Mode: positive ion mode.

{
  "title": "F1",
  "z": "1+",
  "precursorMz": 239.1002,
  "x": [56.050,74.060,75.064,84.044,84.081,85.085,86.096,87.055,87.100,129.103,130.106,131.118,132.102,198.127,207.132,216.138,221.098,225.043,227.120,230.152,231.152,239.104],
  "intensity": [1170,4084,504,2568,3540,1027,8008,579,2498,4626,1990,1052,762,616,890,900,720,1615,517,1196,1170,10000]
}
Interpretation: Small ions: 132.102 C6H14NO2+, 131.118 C6H15N2O+, 129.103 C6H13N2O+, 87.055 C3H7N2O+, 86.096 C5H12N+, 84.081 C5H10N+, 84.044 C4H6NO+, 74.060 C3H8NO+, 56.050 C3H6N+. The spectrum may be mixed. Retention 2.9 min. CE 32.

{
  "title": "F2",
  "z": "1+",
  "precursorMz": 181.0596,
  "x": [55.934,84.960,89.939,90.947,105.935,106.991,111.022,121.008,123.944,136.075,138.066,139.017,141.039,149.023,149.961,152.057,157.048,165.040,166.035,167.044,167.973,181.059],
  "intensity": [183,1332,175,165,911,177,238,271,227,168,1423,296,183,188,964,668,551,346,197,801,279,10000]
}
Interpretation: Not annotated. Retention 3.0 min. CE 32.

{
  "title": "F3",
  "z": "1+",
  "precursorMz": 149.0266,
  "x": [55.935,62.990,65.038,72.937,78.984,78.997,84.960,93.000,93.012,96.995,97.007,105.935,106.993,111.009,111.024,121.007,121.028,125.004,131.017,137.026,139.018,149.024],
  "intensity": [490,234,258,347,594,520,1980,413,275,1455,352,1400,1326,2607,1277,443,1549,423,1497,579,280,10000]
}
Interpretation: Losses from the precursor: H2O to 131.017. The spectrum may be mixed. Retention 3.2 min. CE 32.

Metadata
Organism or sample type: Homo sapiens
Instrument: Thermo Q Exactive HF-X Orbitrap
Clinical group: normal semen quality
Material: seminal plasma
Birth outcome: Not-live birth
This injection: seminal quality: NSQ
Study: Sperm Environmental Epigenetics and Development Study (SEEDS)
